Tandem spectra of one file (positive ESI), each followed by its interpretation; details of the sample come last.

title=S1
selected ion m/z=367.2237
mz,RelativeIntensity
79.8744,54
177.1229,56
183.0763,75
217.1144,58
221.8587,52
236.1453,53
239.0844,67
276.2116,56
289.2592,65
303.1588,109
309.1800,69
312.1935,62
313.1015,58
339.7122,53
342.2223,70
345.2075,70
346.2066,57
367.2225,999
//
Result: Best ion formula, uncertain: C22H32NaO3+. Another ion of the same compound would help confirm this. Retention 7.7 min.

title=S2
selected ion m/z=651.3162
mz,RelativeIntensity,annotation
243.9496,229,
267.1248,108,
301.2107,100,C15H29N2O4+
370.1253,102,
384.6509,129,
561.2230,152,C36H33O6+ (loss of C2H10N4)
561.2900,260,
562.2877,216,C32H40N3O6+ (loss of C6H3N)
575.2614,133,C35H35N4O4+ (loss of C3H8O2)
589.2784,241,C36H37N4O4+ (loss of C2H6O2)
591.2914,198,C36H39N4O4+ (loss of C2H4O2)
592.2999,108,
601.2830,129,C37H37N4O4+ (loss of CH6O2)
602.2770,131,
615.4103,114,
634.3148,164,
648.4141,137,
651.3168,999,precursor
//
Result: Likely formula C38H42N4O6 ([M+H]+, ion C38H43N4O6+). This scan alone may not settle the call. Retention 9.3 min.

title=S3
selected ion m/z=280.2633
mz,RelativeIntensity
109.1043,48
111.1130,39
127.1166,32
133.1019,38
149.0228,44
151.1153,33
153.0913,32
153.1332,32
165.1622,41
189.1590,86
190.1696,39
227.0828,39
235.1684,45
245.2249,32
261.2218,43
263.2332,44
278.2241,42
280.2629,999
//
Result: Best ion formula, uncertain: C18H34NO+. The call may need more than this one scan. Retention 6.8 min.

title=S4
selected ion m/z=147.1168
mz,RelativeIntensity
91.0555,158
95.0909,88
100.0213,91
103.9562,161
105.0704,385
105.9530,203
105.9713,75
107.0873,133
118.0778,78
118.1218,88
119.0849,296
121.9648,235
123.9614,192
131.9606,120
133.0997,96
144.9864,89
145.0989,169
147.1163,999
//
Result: Best ion formula, uncertain: C11H15+. Retention 5.9 min.

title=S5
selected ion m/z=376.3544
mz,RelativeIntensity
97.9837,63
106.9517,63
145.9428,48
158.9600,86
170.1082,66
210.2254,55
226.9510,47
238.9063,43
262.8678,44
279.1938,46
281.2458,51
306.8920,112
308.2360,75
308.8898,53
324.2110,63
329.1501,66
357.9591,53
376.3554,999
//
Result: Best ion formula, uncertain: C23H47NNaO+. Another ion of the same compound would help confirm this. Retention 10.8 min.

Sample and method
Organism or sample type: Cyanobacteria
Instrument: maXis
Preparation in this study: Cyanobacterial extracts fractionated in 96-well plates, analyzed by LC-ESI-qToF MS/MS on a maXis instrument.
Method: LC-ESI-qToF MS/MS, maXis
Study: Cyanobacteria
